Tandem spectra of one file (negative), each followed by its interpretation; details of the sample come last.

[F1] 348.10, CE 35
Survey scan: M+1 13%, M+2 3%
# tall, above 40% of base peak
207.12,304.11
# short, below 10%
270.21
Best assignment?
Best ion formula, uncertain: C16H18N3O4S-. A better scan would help confirm this. It comes off at 45.0 min.

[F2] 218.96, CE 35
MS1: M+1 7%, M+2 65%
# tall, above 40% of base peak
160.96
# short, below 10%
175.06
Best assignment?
Composition C8H5Cl2O3-; not identified further. A better scan would help confirm this. It comes off at 45.0 min.

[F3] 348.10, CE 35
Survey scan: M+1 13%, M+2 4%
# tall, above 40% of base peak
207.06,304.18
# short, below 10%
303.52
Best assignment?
[M-H]- of C16H19N3O4S; a weak lead is Ampicillin, CC1(C)SC2C(NC(=O)C(N)c3ccccc3)C(=O)N2C1C(=O)O or something close to it. A better scan would help confirm this. It comes off at 45.1 min.
Possible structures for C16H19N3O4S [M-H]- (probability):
Ampicillin, CC1(C)SC2C(NC(=O)C(N)c3ccccc3)C(=O)N2C1C(=O)O: 0.56
CC1(C)SC2CN(NC(=O)Cc3ccccc3)C(=O)N2C1C(=O)O: 0.06
Penicillin T, CC1(C)SC2C(NC(=O)Cc3ccc(N)cc3)C(=O)N2C1C(=O)O: 0.06
cephradine, CC1=C(C(=O)O)N2C(=O)C(NC(=O)C(N)C3=CCC=CC3)C2SC1: 0.04
something else: 0.28

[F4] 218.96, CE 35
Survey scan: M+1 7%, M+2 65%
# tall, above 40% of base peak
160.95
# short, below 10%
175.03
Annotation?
Best ion formula, uncertain: C8H5Cl2O3-. It comes off at 45.1 min.

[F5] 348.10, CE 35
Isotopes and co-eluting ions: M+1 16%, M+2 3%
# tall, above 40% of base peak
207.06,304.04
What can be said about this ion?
[M-H]- of C16H19N3O4S; a weak lead is Ampicillin, CC1(C)SC2C(NC(=O)C(N)c3ccccc3)C(=O)N2C1C(=O)O or something close to it. A better scan would help confirm this. It comes off at 45.1 min.
Possible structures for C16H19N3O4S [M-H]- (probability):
Ampicillin, CC1(C)SC2C(NC(=O)C(N)c3ccccc3)C(=O)N2C1C(=O)O: 0.56
CC1(C)SC2CN(NC(=O)Cc3ccccc3)C(=O)N2C1C(=O)O: 0.06
Penicillin T, CC1(C)SC2C(NC(=O)Cc3ccc(N)cc3)C(=O)N2C1C(=O)O: 0.06
cephradine, CC1=C(C(=O)O)N2C(=O)C(NC(=O)C(N)C3=CCC=CC3)C2SC1: 0.04
something else: 0.28

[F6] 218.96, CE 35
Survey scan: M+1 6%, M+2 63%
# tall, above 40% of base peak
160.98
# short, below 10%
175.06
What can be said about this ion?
Best ion formula, uncertain: C8H5Cl2O3-. It comes off at 45.1 min.

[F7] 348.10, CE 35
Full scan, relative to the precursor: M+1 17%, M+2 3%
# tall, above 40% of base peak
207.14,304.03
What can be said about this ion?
Best ion formula, uncertain: C16H18N3O4S-. A better scan would help confirm this. It comes off at 45.1 min.

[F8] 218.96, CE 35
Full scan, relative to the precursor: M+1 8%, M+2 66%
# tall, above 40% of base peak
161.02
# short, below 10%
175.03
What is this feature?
Best ion formula, uncertain: C8H5Cl2O3-. A better scan would help confirm this. It comes off at 45.1 min.

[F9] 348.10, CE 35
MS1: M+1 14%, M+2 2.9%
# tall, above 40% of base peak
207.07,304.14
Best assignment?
[M-H]- of C16H19N3O4S; a weak lead is Ampicillin, CC1(C)SC2C(NC(=O)C(N)c3ccccc3)C(=O)N2C1C(=O)O or something close to it. A better scan would help confirm this. It comes off at 45.1 min.
Possible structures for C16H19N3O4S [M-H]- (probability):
Ampicillin, CC1(C)SC2C(NC(=O)C(N)c3ccccc3)C(=O)N2C1C(=O)O: 0.56
CC1(C)SC2CN(NC(=O)Cc3ccccc3)C(=O)N2C1C(=O)O: 0.06
Penicillin T, CC1(C)SC2C(NC(=O)Cc3ccc(N)cc3)C(=O)N2C1C(=O)O: 0.06
cephradine, CC1=C(C(=O)O)N2C(=O)C(NC(=O)C(N)C3=CCC=CC3)C2SC1: 0.04
something else: 0.28

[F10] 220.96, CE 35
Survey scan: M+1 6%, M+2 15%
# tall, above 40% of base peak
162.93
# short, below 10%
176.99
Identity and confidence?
Composition C8H5Cl2O3-; not identified further. The selected precursor is its M+2 isotope peak. It comes off at 45.1 min.

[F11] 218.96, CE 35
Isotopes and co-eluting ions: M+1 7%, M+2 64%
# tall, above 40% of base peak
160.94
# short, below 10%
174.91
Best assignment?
Composition C8H5Cl2O3-; not identified further. A better scan would help confirm this. It comes off at 45.2 min.

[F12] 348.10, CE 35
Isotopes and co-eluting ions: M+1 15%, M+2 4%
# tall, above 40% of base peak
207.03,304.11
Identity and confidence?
[M-H]- of C16H19N3O4S; a weak lead is Ampicillin, CC1(C)SC2C(NC(=O)C(N)c3ccccc3)C(=O)N2C1C(=O)O or something close to it. A better scan would help confirm this. It comes off at 45.2 min.
Possible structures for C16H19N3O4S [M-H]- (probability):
Ampicillin, CC1(C)SC2C(NC(=O)C(N)c3ccccc3)C(=O)N2C1C(=O)O: 0.56
CC1(C)SC2CN(NC(=O)Cc3ccccc3)C(=O)N2C1C(=O)O: 0.06
Penicillin T, CC1(C)SC2C(NC(=O)Cc3ccc(N)cc3)C(=O)N2C1C(=O)O: 0.06
cephradine, CC1=C(C(=O)O)N2C(=O)C(NC(=O)C(N)C3=CCC=CC3)C2SC1: 0.04
something else: 0.28

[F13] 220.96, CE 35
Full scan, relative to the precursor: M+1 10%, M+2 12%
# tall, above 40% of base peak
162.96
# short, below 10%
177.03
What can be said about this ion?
Composition C8H5Cl2O3-; not identified further. The selected precursor is its M+2 isotope peak. It comes off at 45.2 min.

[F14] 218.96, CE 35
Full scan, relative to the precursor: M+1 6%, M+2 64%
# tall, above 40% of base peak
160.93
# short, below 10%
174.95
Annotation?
Best ion formula, uncertain: C8H5Cl2O3-. A better scan would help confirm this. It comes off at 45.2 min.

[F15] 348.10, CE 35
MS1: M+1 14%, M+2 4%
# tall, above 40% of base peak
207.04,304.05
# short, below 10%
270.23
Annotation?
[M-H]- of C16H19N3O4S; a weak lead is Ampicillin, CC1(C)SC2C(NC(=O)C(N)c3ccccc3)C(=O)N2C1C(=O)O or something close to it. A better scan would help confirm this. It comes off at 45.2 min.
Possible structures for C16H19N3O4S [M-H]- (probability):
Ampicillin, CC1(C)SC2C(NC(=O)C(N)c3ccccc3)C(=O)N2C1C(=O)O: 0.56
CC1(C)SC2CN(NC(=O)Cc3ccccc3)C(=O)N2C1C(=O)O: 0.06
Penicillin T, CC1(C)SC2C(NC(=O)Cc3ccc(N)cc3)C(=O)N2C1C(=O)O: 0.06
cephradine, CC1=C(C(=O)O)N2C(=O)C(NC(=O)C(N)C3=CCC=CC3)C2SC1: 0.04
something else: 0.28

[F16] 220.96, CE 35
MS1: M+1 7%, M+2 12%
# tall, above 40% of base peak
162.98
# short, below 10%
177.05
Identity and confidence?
Best ion formula, uncertain: C8H5Cl2O3-. The selected precursor is its M+2 isotope peak. It comes off at 45.2 min.

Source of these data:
Listed for the study as a whole: Jatropha curcas, blank sample
Instrument: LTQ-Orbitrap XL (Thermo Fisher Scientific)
Sample metadata: isolate: KDRI2022_SE15_JC0001; dev stage: stage 1 (female flower-buds); organism: Jatropha curcas
Data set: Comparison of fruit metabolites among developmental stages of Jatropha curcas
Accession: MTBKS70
